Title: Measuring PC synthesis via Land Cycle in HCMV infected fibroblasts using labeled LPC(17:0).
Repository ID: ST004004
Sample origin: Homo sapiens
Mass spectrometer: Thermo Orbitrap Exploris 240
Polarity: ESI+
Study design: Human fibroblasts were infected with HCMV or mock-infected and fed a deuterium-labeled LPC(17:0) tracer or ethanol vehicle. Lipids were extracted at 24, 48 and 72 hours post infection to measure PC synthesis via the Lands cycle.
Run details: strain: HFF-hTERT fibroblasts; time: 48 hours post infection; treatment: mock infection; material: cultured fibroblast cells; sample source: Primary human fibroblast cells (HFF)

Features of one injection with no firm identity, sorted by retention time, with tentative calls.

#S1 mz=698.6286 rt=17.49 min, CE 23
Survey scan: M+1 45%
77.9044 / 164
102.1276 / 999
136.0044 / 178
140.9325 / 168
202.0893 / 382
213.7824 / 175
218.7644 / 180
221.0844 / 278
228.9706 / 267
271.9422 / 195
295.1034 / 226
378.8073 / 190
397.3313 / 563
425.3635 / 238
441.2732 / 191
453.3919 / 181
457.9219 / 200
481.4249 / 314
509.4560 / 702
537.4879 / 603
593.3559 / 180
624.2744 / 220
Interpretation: Ion formula C42H84NO6+; adduct and structure open. This scan alone may not settle the call.

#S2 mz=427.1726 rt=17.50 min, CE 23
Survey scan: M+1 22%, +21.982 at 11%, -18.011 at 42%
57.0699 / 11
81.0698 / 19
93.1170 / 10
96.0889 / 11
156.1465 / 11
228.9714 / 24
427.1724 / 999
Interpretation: Tentative composition C22H28NaO7+. This ion alone may not settle the call.

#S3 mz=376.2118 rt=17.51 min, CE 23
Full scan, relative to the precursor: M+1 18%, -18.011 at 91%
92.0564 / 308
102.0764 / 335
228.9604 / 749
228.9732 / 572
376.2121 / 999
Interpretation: Tentative composition C21H30NO5+. This scan alone may not settle the call. Much of the strong signal is not assigned to this ion.

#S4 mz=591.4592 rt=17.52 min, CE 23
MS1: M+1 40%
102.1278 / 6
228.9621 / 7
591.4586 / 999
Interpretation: Tentative composition C34H64NaO6+. This scan alone may not settle the call.

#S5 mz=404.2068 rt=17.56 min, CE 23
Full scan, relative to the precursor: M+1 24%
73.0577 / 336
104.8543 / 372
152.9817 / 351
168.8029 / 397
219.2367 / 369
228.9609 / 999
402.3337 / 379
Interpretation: Tentative composition C22H30NO6+. This scan alone may not settle the call. Much of the strong signal is not assigned to this ion.

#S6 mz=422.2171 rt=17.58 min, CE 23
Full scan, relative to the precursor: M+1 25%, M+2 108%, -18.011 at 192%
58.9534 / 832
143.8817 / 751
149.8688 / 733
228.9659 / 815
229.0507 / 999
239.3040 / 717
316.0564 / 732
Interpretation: Tentative composition C22H32NO7+. This scan alone may not settle the call. Much of the strong signal is not assigned to this ion.

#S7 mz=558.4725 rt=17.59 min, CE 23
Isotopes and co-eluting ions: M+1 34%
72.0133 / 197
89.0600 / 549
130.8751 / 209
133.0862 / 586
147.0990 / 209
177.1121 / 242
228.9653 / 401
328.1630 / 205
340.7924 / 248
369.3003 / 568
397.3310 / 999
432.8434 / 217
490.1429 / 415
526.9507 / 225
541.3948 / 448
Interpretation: Tentative composition C32H64NO6+.
Peak formulas, by exact mass: m/z 397.3310 C24H45O4+ | m/z 369.3003 C22H41O4+

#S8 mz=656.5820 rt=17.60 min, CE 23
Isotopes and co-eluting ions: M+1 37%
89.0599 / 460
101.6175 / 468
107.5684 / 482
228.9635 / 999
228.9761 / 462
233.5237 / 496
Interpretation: Tentative composition C39H78NO6+. Much of the strong signal is not assigned to this ion.
